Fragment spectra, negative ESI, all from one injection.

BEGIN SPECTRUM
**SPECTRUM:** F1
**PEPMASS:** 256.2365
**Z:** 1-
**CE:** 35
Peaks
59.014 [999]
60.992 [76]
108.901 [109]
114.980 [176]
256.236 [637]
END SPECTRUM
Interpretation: C16H31O2-; most likely C16H32O2 as [M-H]-. No structure assigned. What was isolated is the M+1 isotope of that ion. (p = 0.88). RT = 1223 s

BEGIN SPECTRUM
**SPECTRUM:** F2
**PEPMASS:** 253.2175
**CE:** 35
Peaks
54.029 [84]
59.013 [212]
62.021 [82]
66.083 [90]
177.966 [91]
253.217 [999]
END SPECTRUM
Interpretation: Tentative composition C16H29O2-. A better scan would help confirm this. RT = 1228 s

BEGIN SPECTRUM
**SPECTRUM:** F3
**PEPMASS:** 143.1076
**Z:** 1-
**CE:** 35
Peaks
52.919 [34]
56.969 [26]
59.014 [999] C2H3O2-
80.916 [63]
99.006 [33]
126.912 [33]
140.008 [29]
143.107 [599] C8H15O2- precursor
END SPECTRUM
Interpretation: C8H15O2-; most likely C8H16O2 as [M-H]-. No structure assigned. (p = 0.79). RT = 1226 s.
Chance of each structure for C8H16O2 [M-H]-: 33% octanoate, CCCCCCCC(=O)O | 4% Hexyl acetate, CCCCCCOC(C)=O | 63% something else

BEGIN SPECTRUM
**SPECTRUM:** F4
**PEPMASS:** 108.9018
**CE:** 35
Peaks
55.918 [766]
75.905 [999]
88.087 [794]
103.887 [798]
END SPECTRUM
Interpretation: Reads as inorganic or metal-containing ion. (p = 0.65). RT = 1224 s

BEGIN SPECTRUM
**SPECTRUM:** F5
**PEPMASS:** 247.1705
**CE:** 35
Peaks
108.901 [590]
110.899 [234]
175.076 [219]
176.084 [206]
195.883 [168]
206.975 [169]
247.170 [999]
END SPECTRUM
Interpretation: Tentative composition C16H23O2-. The spectrum may be mixed. RT = 1225 s

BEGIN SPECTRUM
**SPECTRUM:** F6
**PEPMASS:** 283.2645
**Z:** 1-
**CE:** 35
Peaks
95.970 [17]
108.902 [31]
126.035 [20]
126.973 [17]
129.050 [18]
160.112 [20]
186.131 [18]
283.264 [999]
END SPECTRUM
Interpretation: Tentative composition C18H35O2-. RT = 1224 s

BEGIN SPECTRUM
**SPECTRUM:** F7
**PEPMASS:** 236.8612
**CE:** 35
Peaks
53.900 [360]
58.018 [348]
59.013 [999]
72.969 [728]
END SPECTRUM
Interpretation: Reads as inorganic or metal-containing ion. A better scan would help confirm this. (p = 0.78). RT = 1223 s

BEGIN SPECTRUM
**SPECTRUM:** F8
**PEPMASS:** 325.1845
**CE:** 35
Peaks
59.013 [121] C2H3O2-
75.971 [73]
183.012 [406] C8H7O3S-
184.019 [79] C8H8O3S-•
223.156 [78]
306.319 [80]
322.949 [71]
325.184 [999] C18H29O3S- precursor
END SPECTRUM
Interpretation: C18H29O3S-; most likely C18H30O3S as [M-H]-. No structure assigned. Class: Benzene and substituted derivatives. (p = 0.78). RT = 1225 s.
Chance of each structure for C18H30O3S [M-H]-: 14% 4-dodecan-3-ylbenzenesulfonic acid, CCCCCCCCCC(CC)c1ccc(S(=O)(=O)O)cc1 | 8% 4-dodecan-2-ylbenzenesulfonic acid, CCCCCCCCCCC(C)c1ccc(S(=O)(=O)O)cc1 | 6% Dodecylbenzenesulfonic acid, CCCCCCCCCCCCc1ccc(S(=O)(=O)O)cc1 | 4% 4-dodecan-4-ylbenzenesulfonic acid, CCCCCCCCC(CCC)c1ccc(S(=O)(=O)O)cc1 | 4% 4-dodecan-5-ylbenzenesulfonic acid, CCCCCCCC(CCCC)c1ccc(S(=O)(=O)O)cc1 | 64% something else

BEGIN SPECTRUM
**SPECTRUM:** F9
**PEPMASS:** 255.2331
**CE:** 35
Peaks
59.014 [592] C2H3O2-
76.982 [20]
141.902 [18]
151.940 [17]
203.814 [18]
255.233 [999] C16H31O2- precursor
END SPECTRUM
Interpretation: C16H31O2-; most likely C16H32O2 as [M-H]-. No structure assigned. (p = 0.77). RT = 1228 s.
Chance of each structure for C16H32O2 [M-H]-: 7% tetradecan-2-yl acetate, CCCCCCCCCCCCC(C)OC(C)=O | 7% Tetradecyl acetate, CCCCCCCCCCCCCCOC(C)=O | 5% tetradecan-6-yl acetate, CCCCCCCCC(CCCCC)OC(C)=O | 5% tetradecan-7-yl acetate, CCCCCCCC(CCCCCC)OC(C)=O | 76% something else

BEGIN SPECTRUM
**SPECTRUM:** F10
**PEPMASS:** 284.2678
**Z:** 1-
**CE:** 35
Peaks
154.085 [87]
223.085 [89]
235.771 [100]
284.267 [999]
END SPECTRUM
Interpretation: Tentative composition C18H35O2-. What was isolated is the M+1 isotope of that ion. RT = 1224 s

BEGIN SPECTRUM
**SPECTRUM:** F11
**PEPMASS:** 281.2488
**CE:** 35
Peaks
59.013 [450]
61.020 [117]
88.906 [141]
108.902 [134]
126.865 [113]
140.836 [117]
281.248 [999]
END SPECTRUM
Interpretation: Tentative composition C18H33O2-. A better scan would help confirm this. RT = 1227 s

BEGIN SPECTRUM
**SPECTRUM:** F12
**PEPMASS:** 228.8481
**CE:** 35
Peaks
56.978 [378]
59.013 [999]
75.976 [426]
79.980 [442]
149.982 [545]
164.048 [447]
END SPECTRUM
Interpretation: Reads as inorganic or metal-containing ion. (p = 0.65). RT = 1223 s

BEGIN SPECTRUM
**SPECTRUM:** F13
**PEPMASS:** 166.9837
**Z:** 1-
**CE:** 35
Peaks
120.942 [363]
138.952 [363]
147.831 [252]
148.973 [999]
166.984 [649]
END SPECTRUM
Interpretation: Reads as inorganic or metal-containing ion. (p = 0.65). RT = 1226 s

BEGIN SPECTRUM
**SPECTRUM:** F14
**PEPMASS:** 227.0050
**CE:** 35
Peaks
59.014 [999] C2H3O2-
70.888 [70]
144.819 [72]
166.983 [290] C4H7O3S2-
END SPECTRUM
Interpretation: Tentative composition C6H11O5S2-. A better scan would help confirm this. (p = 0.68) The spectrum may be mixed. RT = 1226 s

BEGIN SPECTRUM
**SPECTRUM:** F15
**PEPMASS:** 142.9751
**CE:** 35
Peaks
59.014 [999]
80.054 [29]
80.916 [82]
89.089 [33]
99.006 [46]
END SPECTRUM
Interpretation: Tentative composition C2H4ClO5-. Another ion of the same compound would help confirm this. (p = 0.69) The spectrum may be mixed. RT = 1224 s

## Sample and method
Source: Vibrio cholerae
Instrument: Thermo Fusion Orbitrap
Sample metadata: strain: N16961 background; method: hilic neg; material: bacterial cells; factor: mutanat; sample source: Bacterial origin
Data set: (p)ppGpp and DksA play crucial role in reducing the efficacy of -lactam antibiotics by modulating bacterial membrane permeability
